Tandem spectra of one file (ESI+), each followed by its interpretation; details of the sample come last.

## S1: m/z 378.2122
mz 75.045 intensity 6 C3H7O2+
mz 79.055 intensity 20 C6H7+
mz 81.071 intensity 10 C6H9+
mz 83.050 intensity 25 C5H7O+
mz 85.029 intensity 15 C4H5O2+
mz 85.065 intensity 86 C5H9O+
mz 87.045 intensity 14 C4H7O2+
mz 89.060 intensity 6 C4H9O2+
mz 91.055 intensity 6 C7H7+
mz 93.070 intensity 12 C7H9+
mz 95.050 intensity 22 C6H7O+
mz 95.086 intensity 25 C7H11+
mz 96.057 intensity 6
mz 97.065 intensity 100 C6H9O+
mz 98.073 intensity 7
mz 99.045 intensity 87 C5H7O2+
mz 99.081 intensity 8 C6H11O+
mz 101.060 intensity 48 C5H9O2+
mz 107.086 intensity 6 C8H11+
mz 109.065 intensity 15 C7H9O+
mz 109.102 intensity 10 C8H13+
mz 111.081 intensity 30 C7H11O+
mz 113.060 intensity 43 C6H9O2+
mz 115.076 intensity 61 C6H11O2+
mz 119.086 intensity 5 C9H11+
mz 121.101 intensity 8
mz 123.081 intensity 42
mz 125.060 intensity 10 C7H9O2+
mz 131.071 intensity 25 C6H11O3+
mz 137.096 intensity 13
mz 139.075 intensity 11 C8H11O2+
mz 141.091 intensity 64 C8H13O2+
mz 142.099 intensity 27
mz 155.107 intensity 7 C9H15O2+
mz 248.150 intensity 6 C11H22NO5+
mz 378.212 intensity 38 precursor
Assignment: Ion formula C17H32NO8+; adduct and structure open. This scan alone may not settle the call. Observed at 9.6 min.
Possible structures for C17H28O8 [M+NH4]+ (probability): 0.20 C(OCC(COCC1CO1)(COCC1CO1)COCC1CO1)C1CO1 | 0.80 something else

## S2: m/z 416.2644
mz 81.071 intensity 25 C6H9+
mz 83.086 intensity 19 C6H11+
mz 93.070 intensity 20 C7H9+
mz 95.086 intensity 69 C7H11+
mz 97.065 intensity 81 C6H9O+
mz 99.045 intensity 40 C5H7O2+
mz 99.081 intensity 31 C6H11O+
mz 101.060 intensity 22 C5H9O2+
mz 107.086 intensity 37 C8H11+
mz 109.065 intensity 45 C7H9O+
mz 109.102 intensity 55 C8H13+
mz 111.044 intensity 28 C6H7O2+
mz 111.081 intensity 38 C7H11O+
mz 113.060 intensity 49 C6H9O2+
mz 115.076 intensity 37 C6H11O2+
mz 119.086 intensity 37 C9H11+
mz 121.101 intensity 50
mz 123.081 intensity 100
mz 123.117 intensity 34 C9H15+
mz 125.060 intensity 23 C7H9O2+
mz 125.096 intensity 33 C8H13O+
mz 127.075 intensity 32 C7H11O2+
mz 133.101 intensity 23 C10H13+
mz 135.081 intensity 18 C9H11O+
mz 135.117 intensity 17 C10H15+
mz 137.096 intensity 33
mz 139.075 intensity 27 C8H11O2+
mz 139.112 intensity 16 C9H15O+
mz 149.096 intensity 18 C10H13O+
mz 151.112 intensity 18 C10H15O+
mz 153.091 intensity 24 C9H13O2+
mz 155.107 intensity 17 C9H15O2+
mz 157.086 intensity 17 C8H13O3+
mz 169.086 intensity 30 C9H13O3+
mz 335.258 intensity 23
mz 363.254 intensity 16
Assignment: Likely formula C21H34O7 ([M+NH4]+, ion C21H38NO7+). Observed at 9.7 min.

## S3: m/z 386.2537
mz 81.071 intensity 18 C6H9+
mz 93.070 intensity 26 C7H9+
mz 95.050 intensity 13 C6H7O+
mz 95.086 intensity 41 C7H11+
mz 97.065 intensity 69 C6H9O+
mz 99.045 intensity 90 C5H7O2+
mz 99.081 intensity 11 C6H11O+
mz 101.060 intensity 75 C5H9O2+
mz 107.086 intensity 28 C8H11+
mz 109.065 intensity 34 C7H9O+
mz 109.102 intensity 38 C8H13+
mz 111.044 intensity 12 C6H7O2+
mz 111.081 intensity 41 C7H11O+
mz 113.060 intensity 59 C6H9O2+
mz 115.076 intensity 11 C6H11O2+
mz 119.086 intensity 19 C9H11+
mz 121.101 intensity 38
mz 123.081 intensity 100
mz 123.117 intensity 31 C9H15+
mz 125.096 intensity 16 C8H13O+
mz 133.101 intensity 14 C10H13+
mz 135.081 intensity 11 C9H11O+
mz 135.117 intensity 15 C10H15+
mz 137.096 intensity 18
mz 139.075 intensity 15 C8H11O2+
mz 141.091 intensity 16 C8H13O2+
mz 147.117 intensity 11 C11H15+
mz 149.133 intensity 17 C11H17+
mz 151.112 intensity 15 C10H15O+
mz 157.086 intensity 17 C8H13O3+
mz 169.086 intensity 19 C9H13O3+
mz 183.102 intensity 38 C10H15O3+
mz 193.123 intensity 11 C12H17O2+
mz 305.246 intensity 15
mz 333.242 intensity 20
mz 351.253 intensity 11
Assignment: Best ion formula, uncertain: C20H36NO6+. Observed at 9.7 min.

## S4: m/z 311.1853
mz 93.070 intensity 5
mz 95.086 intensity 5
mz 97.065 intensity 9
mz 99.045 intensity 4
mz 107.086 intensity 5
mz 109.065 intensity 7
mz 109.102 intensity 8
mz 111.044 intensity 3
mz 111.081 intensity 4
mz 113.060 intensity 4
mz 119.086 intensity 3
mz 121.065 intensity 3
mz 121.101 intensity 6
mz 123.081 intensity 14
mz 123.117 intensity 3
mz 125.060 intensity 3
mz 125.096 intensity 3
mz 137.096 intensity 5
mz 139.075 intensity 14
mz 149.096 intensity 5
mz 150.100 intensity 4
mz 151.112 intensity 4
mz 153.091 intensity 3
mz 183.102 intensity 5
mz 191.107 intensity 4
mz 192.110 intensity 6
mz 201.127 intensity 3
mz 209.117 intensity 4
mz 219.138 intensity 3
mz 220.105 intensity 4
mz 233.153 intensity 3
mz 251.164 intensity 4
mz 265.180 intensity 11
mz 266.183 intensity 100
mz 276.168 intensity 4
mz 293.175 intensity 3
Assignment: Ion formula C17H27O5+; adduct and structure open. This scan alone may not settle the call. Much of the strong signal is not assigned to this ion. Observed at 9.7 min.

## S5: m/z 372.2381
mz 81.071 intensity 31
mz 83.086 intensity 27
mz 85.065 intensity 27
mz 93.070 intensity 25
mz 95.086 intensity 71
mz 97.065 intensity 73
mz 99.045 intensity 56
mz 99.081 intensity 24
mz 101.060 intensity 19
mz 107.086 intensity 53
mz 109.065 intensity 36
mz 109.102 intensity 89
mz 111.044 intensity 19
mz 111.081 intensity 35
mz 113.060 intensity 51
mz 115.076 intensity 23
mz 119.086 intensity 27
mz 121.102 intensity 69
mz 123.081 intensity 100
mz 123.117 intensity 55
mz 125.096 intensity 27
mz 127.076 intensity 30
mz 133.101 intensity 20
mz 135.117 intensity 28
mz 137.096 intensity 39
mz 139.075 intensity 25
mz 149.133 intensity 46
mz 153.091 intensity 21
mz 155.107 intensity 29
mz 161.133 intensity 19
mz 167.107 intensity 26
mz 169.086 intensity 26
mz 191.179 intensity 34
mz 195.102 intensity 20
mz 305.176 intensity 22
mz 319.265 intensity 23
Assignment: Ranked ion formulas (unconfirmed): C19H34NO6+ (92% of fragment height). If C19H34NO6+: main product ions: 305.176 C18H25O4+, 195.102 C11H15O3+, 191.179 C14H23+, 169.086 C9H13O3+, 167.107 C10H15O2+, 161.133 C12H17+, 155.107 C9H15O2+, 153.091 C9H13O2+, 149.133 C11H17+, 139.075 C8H11O2+, 135.117 C10H15+, 133.101 C10H13+, 127.076 C7H11O2+, 125.096 C8H13O+, 123.117 C9H15+, 119.086 C9H11+, 115.076 C6H11O2+, 113.060 C6H9O2+, 111.081 C7H11O+, 111.044 C6H7O2+, 109.102 C8H13+, 109.065 C7H9O+, 107.086 C8H11+, 101.060 C5H9O2+, 99.081 C6H11O+, 99.045 C5H7O2+, 97.065 C6H9O+, 95.086 C7H11+, 93.070 C7H9+, 85.065 C5H9O+, 83.086 C6H11+, 81.071 C6H9+. Observed at 9.8 min.

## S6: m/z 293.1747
mz 81.071 intensity 28 C6H9+
mz 93.070 intensity 24 C7H9+
mz 95.086 intensity 41 C7H11+
mz 97.065 intensity 22 C6H9O+
mz 107.086 intensity 54 C8H11+
mz 109.065 intensity 28 C7H9O+
mz 109.102 intensity 38 C8H13+
mz 111.044 intensity 38 C6H7O2+
mz 113.060 intensity 25 C6H9O2+
mz 119.086 intensity 38 C9H11+
mz 121.065 intensity 21 C8H9O+
mz 121.102 intensity 71
mz 123.081 intensity 66
mz 123.117 intensity 31 C9H15+
mz 125.096 intensity 24 C8H13O+
mz 133.101 intensity 23 C10H13+
mz 135.081 intensity 23 C9H11O+
mz 137.096 intensity 36
mz 145.101 intensity 25 C11H13+
mz 149.096 intensity 30 C10H13O+
mz 151.112 intensity 30 C10H15O+
mz 159.117 intensity 33 C12H15+
mz 161.133 intensity 21 C12H17+
mz 173.133 intensity 25 C13H17+
mz 175.112 intensity 24 C12H15O+
mz 187.148 intensity 21 C14H19+
mz 191.107 intensity 25 C12H15O2+
mz 215.143 intensity 27 C15H19O+ loss of C2H6O3
mz 219.101 intensity 25 C13H15O3+ loss of C4H10O
mz 233.154 intensity 30 C15H21O2+ loss of C2H4O2
mz 243.138 intensity 25 C16H19O2+ loss of CH6O2
mz 248.201 intensity 100
mz 265.180 intensity 22 C16H25O3+ loss of CO
mz 275.165 intensity 37 C17H23O3+ loss of H2O
mz 275.201 intensity 36
mz 293.175 intensity 57 precursor
Assignment: Ion formula C17H25O4+; adduct and structure open. Observed at 9.8 min.

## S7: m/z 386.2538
mz 79.055 intensity 10 C6H7+
mz 81.071 intensity 14 C6H9+
mz 83.086 intensity 6 C6H11+
mz 93.070 intensity 13 C7H9+
mz 95.050 intensity 9 C6H7O+
mz 95.086 intensity 29 C7H11+
mz 97.065 intensity 100 C6H9O+
mz 99.045 intensity 74 C5H7O2+
mz 99.081 intensity 13 C6H11O+
mz 101.060 intensity 26 C5H9O2+
mz 107.086 intensity 15 C8H11+
mz 109.065 intensity 10 C7H9O+
mz 109.102 intensity 23 C8H13+
mz 111.081 intensity 22 C7H11O+
mz 113.060 intensity 27 C6H9O2+
mz 115.076 intensity 10 C6H11O2+
mz 119.086 intensity 10 C9H11+
mz 121.101 intensity 19
mz 123.081 intensity 68
mz 123.117 intensity 16 C9H15+
mz 125.096 intensity 10 C8H13O+
mz 133.101 intensity 7 C10H13+
mz 135.117 intensity 8 C10H15+
mz 137.096 intensity 15
mz 139.076 intensity 11 C8H11O2+
mz 141.091 intensity 25 C8H13O2+
mz 147.117 intensity 8 C11H15+
mz 149.132 intensity 10 C11H17+
mz 151.112 intensity 7 C10H15O+
mz 157.086 intensity 15 C8H13O3+
mz 169.086 intensity 7 C9H13O3+
mz 175.112 intensity 6 C12H15O+
mz 305.246 intensity 7
mz 333.242 intensity 15
mz 351.215 intensity 6
mz 351.253 intensity 6
Assignment: Best ion formula, uncertain: C20H36NO6+. Observed at 9.8 min.

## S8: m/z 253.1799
mz 81.071 intensity 30 C6H9+
mz 83.086 intensity 34 C6H11+
mz 93.070 intensity 32 C7H9+
mz 95.086 intensity 65 C7H11+
mz 97.065 intensity 38 C6H9O+
mz 105.070 intensity 23 C8H9+
mz 107.086 intensity 54 C8H11+
mz 109.065 intensity 29 C7H9O+
mz 109.102 intensity 63 C8H13+
mz 111.081 intensity 39 C7H11O+
mz 113.060 intensity 33 C6H9O2+
mz 119.086 intensity 91 C9H11+
mz 121.101 intensity 61
mz 123.081 intensity 100
mz 123.117 intensity 26 C9H15+
mz 133.101 intensity 62 C10H13+
mz 135.117 intensity 28 C10H15+
mz 137.096 intensity 61
mz 147.117 intensity 33 C11H15+
mz 151.112 intensity 29 C10H15O+
mz 159.117 intensity 28 C12H15+ loss of C3H10O3
mz 161.096 intensity 31
mz 161.133 intensity 27 C12H17+ loss of C3H8O3
mz 175.076 intensity 34
mz 175.112 intensity 22 C12H15O+ loss of C3H10O2
mz 175.148 intensity 64 C13H19+ loss of C2H6O3
mz 177.127 intensity 23 C12H17O+ loss of C3H8O2
mz 179.107 intensity 69 C11H15O2+ loss of C4H10O
mz 193.123 intensity 23 C12H17O2+ loss of C3H8O
mz 193.159 intensity 32 C13H21O+ loss of C2H4O2
mz 203.143 intensity 28 C14H19O+ loss of CH6O2
mz 207.102 intensity 28
mz 221.153 intensity 57 C14H21O2+ loss of CH4O
mz 235.113 intensity 49
mz 235.169 intensity 69 C15H23O2+ loss of H2O
mz 253.180 intensity 77 precursor
Assignment: Likely formula C15H24O3 ([M+H]+, ion C15H25O3+). Observed at 9.8 min.

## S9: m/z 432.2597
mz 79.055 intensity 14 C6H7+
mz 81.071 intensity 33 C6H9+
mz 83.050 intensity 13 C5H7O+
mz 83.086 intensity 29 C6H11+
mz 85.065 intensity 20 C5H9O+
mz 93.070 intensity 27 C7H9+
mz 95.050 intensity 15 C6H7O+
mz 95.086 intensity 42 C7H11+
mz 97.065 intensity 91 C6H9O+
mz 99.045 intensity 73 C5H7O2+
mz 99.081 intensity 56 C6H11O+
mz 101.060 intensity 32 C5H9O2+
mz 107.086 intensity 35 C8H11+
mz 109.065 intensity 34 C7H9O+
mz 109.102 intensity 35 C8H13+
mz 111.045 intensity 14 C6H7O2+
mz 111.081 intensity 94 C7H11O+
mz 113.060 intensity 100 C6H9O2+
mz 115.076 intensity 23 C6H11O2+
mz 119.086 intensity 22 C9H11+
mz 121.101 intensity 30
mz 123.081 intensity 55
mz 123.117 intensity 20 C9H15+
mz 125.096 intensity 44 C8H13O+
mz 127.076 intensity 62 C7H11O2+
mz 131.070 intensity 30 C6H11O3+
mz 135.081 intensity 17 C9H11O+
mz 137.096 intensity 21
mz 139.076 intensity 15 C8H11O2+
mz 141.091 intensity 14 C8H13O2+
mz 149.096 intensity 15 C10H13O+
mz 153.091 intensity 31 C9H13O2+
mz 167.107 intensity 20 C10H15O2+
mz 169.086 intensity 12 C9H13O3+
mz 171.102 intensity 35 C9H15O3+
mz 432.261 intensity 16 precursor
Assignment: Likely formula C21H34O8 ([M+NH4]+, ion C21H38NO8+). Observed at 9.8 min.

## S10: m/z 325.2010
mz 81.070 intensity 14 C6H9+
mz 83.086 intensity 11 C6H11+
mz 93.070 intensity 15 C7H9+
mz 95.086 intensity 28 C7H11+
mz 97.065 intensity 33 C6H9O+
mz 99.045 intensity 11 C5H7O2+
mz 107.086 intensity 21 C8H11+
mz 109.065 intensity 16 C7H9O+
mz 109.102 intensity 42 C8H13+
mz 111.081 intensity 28 C7H11O+
mz 113.060 intensity 46 C6H9O2+
mz 119.086 intensity 20 C9H11+
mz 121.065 intensity 15 C8H9O+
mz 121.101 intensity 28
mz 123.081 intensity 35
mz 123.117 intensity 17 C9H15+
mz 125.096 intensity 16 C8H13O+
mz 133.101 intensity 18 C10H13+
mz 135.117 intensity 11 C10H15+
mz 137.096 intensity 38
mz 139.075 intensity 100 C8H11O2+
mz 149.096 intensity 13 C10H13O+
mz 149.132 intensity 13 C11H17+
mz 151.112 intensity 13 C10H15O+
mz 153.091 intensity 16 C9H13O2+
mz 159.117 intensity 11 C12H15+
mz 179.107 intensity 61 C11H15O2+
mz 180.110 intensity 16
mz 195.138 intensity 28 C12H19O2+
mz 209.117 intensity 10
mz 223.132 intensity 22
mz 237.110 intensity 12
mz 247.170 intensity 10 C16H23O2+ loss of C2H6O3
mz 269.138 intensity 11 C14H21O5+ loss of C4H8
mz 279.196 intensity 23 C17H27O3+ loss of CH2O2
mz 289.180 intensity 11
Assignment: Likely formula C18H28O5 ([M+H]+, ion C18H29O5+). Observed at 9.8 min.
Possible structures for C18H28O5 [M+H]+ (probability): 0.40 Hymeglusin, CC(=CC(=O)O)C=C(C)CC(C)CCCCC1OC(=O)C1CO | 0.05 CC(=CC(=O)O)C=C(C)C(C)CCCCCC1OC(=O)C1CO | 0.04 CC(=O)OC1OC2OC3(C)CCC4C(C)CCC(C1C)C24CO3 | 0.04 CC(C)C1C(=O)OC2OC3(C)CCC4C(C)CCC1(C)C24OO3 | 0.47 something else

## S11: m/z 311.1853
mz 81.071 intensity 15 C6H9+
mz 83.086 intensity 16 C6H11+
mz 91.055 intensity 18 C7H7+
mz 93.070 intensity 100 C7H9+
mz 95.086 intensity 39 C7H11+
mz 97.065 intensity 64 C6H9O+
mz 99.045 intensity 91 C5H7O2+
mz 105.070 intensity 13 C8H9+
mz 107.086 intensity 36 C8H11+
mz 109.065 intensity 19 C7H9O+
mz 109.102 intensity 50 C8H13+
mz 111.081 intensity 21 C7H11O+
mz 113.060 intensity 37 C6H9O2+
mz 115.076 intensity 13 C6H11O2+
mz 119.086 intensity 24 C9H11+
mz 121.101 intensity 33
mz 123.081 intensity 59
mz 123.117 intensity 27 C9H15+
mz 125.060 intensity 13 C7H9O2+
mz 125.096 intensity 27 C8H13O+
mz 131.086 intensity 24 C10H11+
mz 132.089 intensity 28
mz 133.101 intensity 41 C10H13+
mz 135.117 intensity 17 C10H15+
mz 137.096 intensity 22
mz 139.076 intensity 19 C8H11O2+
mz 147.117 intensity 14 C11H15+
mz 149.133 intensity 27 C11H17+
mz 153.091 intensity 16 C9H13O2+
mz 159.117 intensity 17 C12H15+
mz 161.096 intensity 37 C11H13O+
mz 189.164 intensity 13 C14H21+
mz 203.107 intensity 18
mz 204.110 intensity 32
mz 275.201 intensity 19
mz 293.210 intensity 18
Assignment: Likely formula C17H26O5 ([M+H]+, ion C17H27O5+). This scan alone may not settle the call. Observed at 9.8 min.

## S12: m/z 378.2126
mz 75.045 intensity 6 C3H7O2+
mz 79.055 intensity 18 C6H7+
mz 81.070 intensity 10 C6H9+
mz 83.050 intensity 24 C5H7O+
mz 85.029 intensity 12 C4H5O2+
mz 85.065 intensity 96 C5H9O+
mz 87.045 intensity 15 C4H7O2+
mz 89.060 intensity 5 C4H9O2+
mz 91.055 intensity 6 C7H7+
mz 93.070 intensity 11 C7H9+
mz 95.050 intensity 20 C6H7O+
mz 95.086 intensity 26 C7H11+
mz 97.065 intensity 100 C6H9O+
mz 98.037 intensity 6
mz 98.073 intensity 8
mz 99.044 intensity 88 C5H7O2+
mz 99.081 intensity 9 C6H11O+
mz 101.060 intensity 48 C5H9O2+
mz 107.086 intensity 6 C8H11+
mz 109.065 intensity 16 C7H9O+
mz 109.101 intensity 14 C8H13+
mz 111.081 intensity 26 C7H11O+
mz 113.060 intensity 44 C6H9O2+
mz 114.068 intensity 5
mz 115.076 intensity 48 C6H11O2+
mz 121.101 intensity 9
mz 123.081 intensity 59
mz 125.060 intensity 9 C7H9O2+
mz 131.070 intensity 25 C6H11O3+
mz 137.096 intensity 13
mz 139.075 intensity 10 C8H11O2+
mz 141.091 intensity 69 C8H13O2+
mz 142.099 intensity 29
mz 155.107 intensity 11 C9H15O2+
mz 248.149 intensity 5
mz 378.212 intensity 57 precursor
Assignment: Ion formula C17H32NO8+; adduct and structure open. This scan alone may not settle the call. Observed at 9.9 min.
Possible structures for C17H28O8 [M+NH4]+ (probability): 0.20 C(OCC(COCC1CO1)(COCC1CO1)COCC1CO1)C1CO1 | 0.80 something else

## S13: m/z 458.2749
mz 81.070 intensity 28 C6H9+
mz 83.086 intensity 19 C6H11+
mz 93.070 intensity 24 C7H9+
mz 95.050 intensity 18 C6H7O+
mz 95.086 intensity 54 C7H11+
mz 97.065 intensity 82 C6H9O+
mz 99.045 intensity 54 C5H7O2+
mz 99.081 intensity 24 C6H11O+
mz 101.060 intensity 26 C5H9O2+
mz 107.086 intensity 41 C8H11+
mz 109.065 intensity 52 C7H9O+
mz 109.102 intensity 63 C8H13+
mz 111.044 intensity 26 C6H7O2+
mz 111.081 intensity 49 C7H11O+
mz 113.060 intensity 65 C6H9O2+
mz 115.076 intensity 38 C6H11O2+
mz 119.086 intensity 29 C9H11+
mz 121.101 intensity 50
mz 123.081 intensity 100
mz 123.117 intensity 34 C9H15+
mz 125.060 intensity 19 C7H9O2+
mz 125.096 intensity 38 C8H13O+
mz 127.076 intensity 23 C7H11O2+
mz 133.101 intensity 20 C10H13+
mz 135.081 intensity 19 C9H11O+
mz 135.117 intensity 19 C10H15+
mz 137.096 intensity 44
mz 139.075 intensity 35 C8H11O2+
mz 141.091 intensity 20 C8H13O2+
mz 149.096 intensity 18 C10H13O+
mz 149.132 intensity 21 C11H17+
mz 151.075 intensity 19 C9H11O2+
mz 153.091 intensity 29 C9H13O2+
mz 155.107 intensity 19 C9H15O2+
mz 167.107 intensity 19 C10H15O2+
mz 169.086 intensity 36 C9H13O3+
Assignment: Likely formula C23H36O8 ([M+NH4]+, ion C23H40NO8+). Observed at 9.9 min.

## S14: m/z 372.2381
mz 81.071 intensity 27 C6H9+
mz 83.086 intensity 35 C6H11+
mz 85.029 intensity 57 C4H5O2+
mz 85.065 intensity 26 C5H9O+
mz 93.070 intensity 24 C7H9+
mz 95.050 intensity 23 C6H7O+
mz 95.086 intensity 77 C7H11+
mz 97.065 intensity 82 C6H9O+
mz 99.044 intensity 85 C5H7O2+
mz 99.081 intensity 47 C6H11O+
mz 107.086 intensity 55 C8H11+
mz 109.065 intensity 37 C7H9O+
mz 109.102 intensity 100 C8H13+
mz 111.081 intensity 50 C7H11O+
mz 113.060 intensity 51 C6H9O2+
mz 115.076 intensity 23 C6H11O2+
mz 119.086 intensity 30 C9H11+
mz 121.101 intensity 66
mz 123.081 intensity 99
mz 123.117 intensity 62 C9H15+
mz 125.096 intensity 44 C8H13O+
mz 127.076 intensity 44 C7H11O2+
mz 133.101 intensity 34 C10H13+
mz 135.117 intensity 30 C10H15+
mz 137.096 intensity 50
mz 139.076 intensity 24 C8H11O2+
mz 141.091 intensity 27 C8H13O2+
mz 149.096 intensity 24 C10H13O+
mz 149.133 intensity 35 C11H17+
mz 155.107 intensity 22 C9H15O2+
mz 169.086 intensity 48 C9H13O3+
mz 277.180 intensity 27 C17H25O3+ loss of C2H9NO3
mz 287.200 intensity 26
mz 305.211 intensity 55
mz 323.185 intensity 26
mz 323.222 intensity 23
Assignment: Likely formula C19H30O6 ([M+NH4]+, ion C19H34NO6+). Observed at 9.9 min.

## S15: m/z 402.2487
mz 79.055 intensity 15 C6H7+
mz 81.071 intensity 22 C6H9+
mz 83.086 intensity 18 C6H11+
mz 85.065 intensity 16 C5H9O+
mz 93.070 intensity 20 C7H9+
mz 95.050 intensity 13 C6H7O+
mz 95.086 intensity 41 C7H11+
mz 97.065 intensity 68 C6H9O+
mz 99.045 intensity 44 C5H7O2+
mz 99.081 intensity 19 C6H11O+
mz 101.060 intensity 29 C5H9O2+
mz 107.086 intensity 26 C8H11+
mz 109.065 intensity 25 C7H9O+
mz 109.102 intensity 38 C8H13+
mz 111.044 intensity 12 C6H7O2+
mz 111.081 intensity 28 C7H11O+
mz 113.060 intensity 46 C6H9O2+
mz 115.076 intensity 11 C6H11O2+
mz 119.086 intensity 15 C9H11+
mz 121.101 intensity 35
mz 123.081 intensity 100
mz 123.117 intensity 28 C9H15+
mz 125.060 intensity 12 C7H9O2+
mz 125.096 intensity 21 C8H13O+
mz 127.076 intensity 32 C7H11O2+
mz 133.101 intensity 11 C10H13+
mz 135.117 intensity 11 C10H15+
mz 137.096 intensity 25
mz 139.076 intensity 19 C8H11O2+
mz 139.112 intensity 12 C9H15O+
mz 141.091 intensity 25 C8H13O2+
mz 147.117 intensity 10 C11H15+
mz 149.096 intensity 10 C10H13O+
mz 149.132 intensity 10 C11H17+
mz 151.112 intensity 10 C10H15O+
mz 169.086 intensity 17 C9H13O3+
Assignment: Best ion formula, uncertain: C20H36NO7+. Observed at 10.0 min.

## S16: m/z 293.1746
mz 93.070 intensity 8 C7H9+
mz 95.086 intensity 15 C7H11+
mz 107.086 intensity 26 C8H11+
mz 109.102 intensity 18 C8H13+
mz 111.044 intensity 9 C6H7O2+
mz 119.086 intensity 14 C9H11+
mz 121.101 intensity 21
mz 123.081 intensity 14
mz 123.117 intensity 9 C9H15+
mz 133.101 intensity 13 C10H13+
mz 145.101 intensity 14 C11H13+
mz 147.117 intensity 10 C11H15+
mz 149.096 intensity 56 C10H13O+
mz 149.133 intensity 10 C11H17+
mz 159.117 intensity 21 C12H15+
mz 161.133 intensity 18 C12H17+
mz 163.112 intensity 9 C11H15O+
mz 173.096 intensity 10 C12H13O+
mz 173.132 intensity 9 C13H17+
mz 175.112 intensity 13 C12H15O+
mz 187.112 intensity 12 C13H15O+
mz 187.148 intensity 19 C14H19+
mz 189.127 intensity 13 C13H17O+
mz 191.107 intensity 19 C12H15O2+
mz 199.148 intensity 12 C15H19+ loss of C2H6O4
mz 201.164 intensity 50 C15H21+ loss of C2H4O4
mz 203.180 intensity 9 C15H23+ loss of C2H2O4
mz 215.143 intensity 22 C15H19O+ loss of C2H6O3
mz 219.102 intensity 21 C13H15O3+ loss of C4H10O
mz 229.159 intensity 89 C16H21O+ loss of CH2O2 + H2O
mz 233.117 intensity 14 C14H17O3+ loss of C3H8O
mz 233.154 intensity 11 C15H21O2+ loss of C2H4O2
mz 247.169 intensity 69 C16H23O2+ loss of CH2O2
mz 257.154 intensity 33 C17H21O2+ loss of 2 H2O
mz 275.164 intensity 100 C17H23O3+ loss of H2O
mz 293.175 intensity 57 precursor
Assignment: Likely formula C17H24O4 ([M+H]+, ion C17H25O4+). Observed at 10.0 min.

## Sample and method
Source given for the study: environmental samples
Instrument: Q Exactive
Sample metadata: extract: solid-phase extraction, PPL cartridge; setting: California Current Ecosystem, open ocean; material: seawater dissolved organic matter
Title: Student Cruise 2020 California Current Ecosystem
Keywords: DOM, Ocean, CCE
